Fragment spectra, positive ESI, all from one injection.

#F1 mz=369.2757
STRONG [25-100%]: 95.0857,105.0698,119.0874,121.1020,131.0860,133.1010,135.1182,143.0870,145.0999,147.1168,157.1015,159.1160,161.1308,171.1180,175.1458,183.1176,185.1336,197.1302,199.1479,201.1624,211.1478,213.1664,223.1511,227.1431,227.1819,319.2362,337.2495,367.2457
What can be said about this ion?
Losses from the precursor: CH4O to 337.2495. Small ions: 159.1160 C12H15+, 157.1015 C12H13+, 147.1168 C11H15+, 133.1010 C10H13+, 131.0860 C10H11+, 121.1020 C9H13+, 105.0698 C8H9+, 95.0857 C7H11+. Formula candidates: C20H37N2O4+ (score 0.15, explains 55%); C23H38NaO2+ (score 0.11, explains 68%). RT = 5.6 min

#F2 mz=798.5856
WEAK [0-5%]: 293.2459 [C19H33O2+],375.2769,407.1700 [C21H27O8+],409.1721,431.2694 | MEDIUM [5-25%]: 309.2576 [C23H33+],310.2655,337.2494,356.2658,374.2760,392.2885,393.2950,410.2566,411.2441,414.2674 | STRONG [25-100%]: 355.2623 [C24H35O2+],373.2723 [C24H37O3+],391.2834 [C24H39O4+],413.2649
Annotation?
Tentative composition C48H80NO8+. Another ion of the same compound would help confirm this. RT = 5.7 min

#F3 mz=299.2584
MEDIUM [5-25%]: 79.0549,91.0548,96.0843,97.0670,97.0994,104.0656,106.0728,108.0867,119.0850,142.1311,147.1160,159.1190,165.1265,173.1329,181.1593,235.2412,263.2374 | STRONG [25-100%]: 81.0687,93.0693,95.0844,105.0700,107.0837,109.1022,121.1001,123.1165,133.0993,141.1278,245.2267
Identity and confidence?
Tentative composition C18H35O3+. Another ion of the same compound would help confirm this. RT = 7.4 min

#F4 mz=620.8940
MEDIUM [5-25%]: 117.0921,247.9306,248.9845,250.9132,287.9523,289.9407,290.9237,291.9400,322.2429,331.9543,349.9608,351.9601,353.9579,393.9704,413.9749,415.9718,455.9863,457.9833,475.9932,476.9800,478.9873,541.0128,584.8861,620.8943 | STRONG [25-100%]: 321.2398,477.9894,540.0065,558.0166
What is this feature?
Likely inorganic or metal-containing ion. RT = 7.4 min

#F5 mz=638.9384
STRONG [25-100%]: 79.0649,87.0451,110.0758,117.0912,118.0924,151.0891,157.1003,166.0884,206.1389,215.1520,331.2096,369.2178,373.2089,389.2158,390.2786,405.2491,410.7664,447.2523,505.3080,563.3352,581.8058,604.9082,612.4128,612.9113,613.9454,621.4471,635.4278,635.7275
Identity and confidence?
Small ions: 157.1003 C12H13+, 117.0912 C6H13O2+. RT = 8.2 min

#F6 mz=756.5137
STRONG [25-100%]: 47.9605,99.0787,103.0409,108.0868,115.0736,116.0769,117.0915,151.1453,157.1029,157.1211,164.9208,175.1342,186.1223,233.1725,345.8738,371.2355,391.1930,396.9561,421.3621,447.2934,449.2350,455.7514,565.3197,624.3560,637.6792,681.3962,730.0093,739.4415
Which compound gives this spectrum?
Small ions: 117.0915 C6H13O2+. RT = 8.3 min

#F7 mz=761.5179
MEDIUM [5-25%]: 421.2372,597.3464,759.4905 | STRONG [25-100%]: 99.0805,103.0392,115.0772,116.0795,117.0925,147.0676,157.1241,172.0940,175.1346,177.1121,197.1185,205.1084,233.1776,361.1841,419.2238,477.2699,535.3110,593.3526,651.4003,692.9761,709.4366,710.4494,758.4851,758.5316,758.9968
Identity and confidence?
Small ions: 103.0392 C4H7O3+, 99.0805 C6H11O+. RT = 8.7 min

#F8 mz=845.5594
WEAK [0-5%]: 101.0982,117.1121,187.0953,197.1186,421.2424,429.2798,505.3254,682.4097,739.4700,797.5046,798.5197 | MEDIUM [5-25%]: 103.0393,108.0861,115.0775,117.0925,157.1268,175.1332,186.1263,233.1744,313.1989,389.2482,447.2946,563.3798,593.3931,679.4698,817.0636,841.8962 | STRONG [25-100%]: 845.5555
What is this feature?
Small ions: 103.0393 C4H7O3+. RT = 8.8 min

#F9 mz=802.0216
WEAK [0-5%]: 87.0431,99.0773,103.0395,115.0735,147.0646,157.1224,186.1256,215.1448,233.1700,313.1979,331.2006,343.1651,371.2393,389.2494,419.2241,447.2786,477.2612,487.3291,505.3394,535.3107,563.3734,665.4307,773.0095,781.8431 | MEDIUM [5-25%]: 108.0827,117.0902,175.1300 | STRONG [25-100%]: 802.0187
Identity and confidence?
Small ions: 157.1224 C9H17O2+, 103.0395 C4H7O3+, 87.0431 C4H7O2+. RT = 8.8 min

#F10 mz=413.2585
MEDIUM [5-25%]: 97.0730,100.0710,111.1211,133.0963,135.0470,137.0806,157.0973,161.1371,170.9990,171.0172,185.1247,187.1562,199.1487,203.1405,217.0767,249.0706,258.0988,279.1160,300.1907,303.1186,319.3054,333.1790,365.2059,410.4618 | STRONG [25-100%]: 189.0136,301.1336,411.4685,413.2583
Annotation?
Small ions: 133.0963 C5H13N2O2+. RT = 9.2 min

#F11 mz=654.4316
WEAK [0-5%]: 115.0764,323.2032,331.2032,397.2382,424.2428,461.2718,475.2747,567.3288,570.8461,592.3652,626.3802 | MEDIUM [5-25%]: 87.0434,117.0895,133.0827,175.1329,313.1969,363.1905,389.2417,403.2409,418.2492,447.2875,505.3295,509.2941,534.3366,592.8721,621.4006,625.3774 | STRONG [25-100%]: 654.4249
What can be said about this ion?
Small ions: 87.0434 C4H7O2+. RT = 9.3 min

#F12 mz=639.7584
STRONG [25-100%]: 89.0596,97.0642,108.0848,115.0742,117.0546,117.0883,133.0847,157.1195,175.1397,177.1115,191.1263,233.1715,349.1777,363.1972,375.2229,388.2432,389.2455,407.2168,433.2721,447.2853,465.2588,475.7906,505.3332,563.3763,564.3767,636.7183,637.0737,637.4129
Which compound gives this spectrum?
Small ions: 117.0546 C5H9O3+, 89.0596 C4H9O2+. RT = 9.3 min

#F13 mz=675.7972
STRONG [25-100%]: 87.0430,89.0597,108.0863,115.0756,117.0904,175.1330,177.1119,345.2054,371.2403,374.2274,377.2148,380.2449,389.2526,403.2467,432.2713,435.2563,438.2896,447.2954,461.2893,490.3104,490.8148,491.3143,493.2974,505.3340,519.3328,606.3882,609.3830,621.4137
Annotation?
Small ions: 115.0756 C6H11O2+, 89.0597 C4H9O2+. RT = 9.9 min

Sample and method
Organism: Mus musculus
Acquired on: maXis
Time: day after treatment: d13
Method: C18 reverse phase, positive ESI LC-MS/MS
Treatment stage: Post-treatment
Treatment: drinking water only (control)
Material: feces
Accession: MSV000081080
